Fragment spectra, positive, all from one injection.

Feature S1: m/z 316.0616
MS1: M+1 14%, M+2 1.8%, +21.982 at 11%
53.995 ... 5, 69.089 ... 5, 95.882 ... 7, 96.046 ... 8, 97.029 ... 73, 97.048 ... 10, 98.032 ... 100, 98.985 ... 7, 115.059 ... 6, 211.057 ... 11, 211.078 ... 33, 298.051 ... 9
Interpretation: Best ion formula, uncertain: C8H16N2O9P+. What was isolated is the M+1 isotope of that ion. RT = 730 s

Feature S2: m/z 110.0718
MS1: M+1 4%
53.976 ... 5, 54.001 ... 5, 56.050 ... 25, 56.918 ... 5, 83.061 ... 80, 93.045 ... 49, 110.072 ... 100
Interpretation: Ion C5H8N3+, likely [M+H]+ of C5H7N3; structure open. Estimated probability 0.90. RT = 773 s.
Peak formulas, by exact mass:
110.072 C5H8N3+ (precursor)
93.045 C5H5N2+ loss of NH3
83.061 C4H7N2+ loss of HCN
56.050 C3H6N+ loss of C2H2N2

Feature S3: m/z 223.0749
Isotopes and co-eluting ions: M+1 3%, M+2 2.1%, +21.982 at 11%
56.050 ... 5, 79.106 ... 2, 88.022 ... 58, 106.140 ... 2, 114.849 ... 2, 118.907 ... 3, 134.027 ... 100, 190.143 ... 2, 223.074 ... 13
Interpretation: Likely Cystathionine, NC(CCSCC(N)C(=O)O)C(=O)O (C7H14N2O4S, [M+H]+). Estimated probability 0.89. RT = 800 s.
Possible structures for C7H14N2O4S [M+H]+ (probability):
Cystathionine, NC(CCSCC(N)C(=O)O)C(=O)O 89%
something else 11%
Peak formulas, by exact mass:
223.074 C7H15N2O4S+ (precursor)
134.027 C4H8NO2S+ loss of C3H7NO2
88.022 C3H6NS+
56.050 C3H6N+

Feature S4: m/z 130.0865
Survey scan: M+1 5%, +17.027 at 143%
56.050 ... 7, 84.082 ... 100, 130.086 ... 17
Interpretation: Tentatively Pipecolic acid, O=C(O)C1CCCCN1 (C6H11NO2, [M+H]+). Estimated probability 0.67. RT = 1157 s.
Possible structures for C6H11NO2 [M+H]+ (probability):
Pipecolic acid, O=C(O)C1CCCCN1 67%
something else 33%
Peak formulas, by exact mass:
130.086 C6H12NO2+ (precursor)
84.082 C5H10N+ loss of CH2O2
56.050 C3H6N+ loss of C3H6O2

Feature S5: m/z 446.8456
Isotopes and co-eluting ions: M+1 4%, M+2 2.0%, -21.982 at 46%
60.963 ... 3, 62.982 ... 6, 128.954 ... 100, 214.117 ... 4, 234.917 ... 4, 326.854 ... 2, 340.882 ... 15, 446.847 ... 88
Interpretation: Reads as inorganic or metal-containing ion. Estimated probability 0.80. RT = 1485 s

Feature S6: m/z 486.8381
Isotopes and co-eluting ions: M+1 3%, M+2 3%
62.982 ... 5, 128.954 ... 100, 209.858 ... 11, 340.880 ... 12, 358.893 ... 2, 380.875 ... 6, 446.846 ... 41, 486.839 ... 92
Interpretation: Reads as inorganic or metal-containing ion. Estimated probability 0.80. RT = 1487 s

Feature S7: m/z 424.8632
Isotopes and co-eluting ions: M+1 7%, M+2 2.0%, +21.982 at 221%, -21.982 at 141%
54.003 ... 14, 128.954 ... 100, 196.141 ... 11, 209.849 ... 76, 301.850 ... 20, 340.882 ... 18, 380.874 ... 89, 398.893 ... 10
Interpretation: Reads as inorganic or metal-containing ion. Estimated probability 0.80. RT = 1488 s

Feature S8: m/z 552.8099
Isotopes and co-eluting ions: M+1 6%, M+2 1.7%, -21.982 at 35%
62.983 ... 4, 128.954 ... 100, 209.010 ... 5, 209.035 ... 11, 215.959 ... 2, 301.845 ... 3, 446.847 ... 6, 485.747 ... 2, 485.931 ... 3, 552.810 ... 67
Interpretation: Reads as inorganic or metal-containing ion. Estimated probability 0.80. RT = 1492 s

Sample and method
Species: Homo sapiens
Acquired on: Thermo Q Exactive HF hybrid Orbitrap
Sample metadata: material: cultured PDAC cells; treatment: DON (6-diazo-5-oxo-L-norleucine); chromatography: HILIC; WatersTM CSH-C18 (2.1 x100 mm, 1.7 μm)
Project: Targeting Pancreatic Cancer Metabolic Dependencies through Glutamine Antagonism (Lipidomics-human)
Repository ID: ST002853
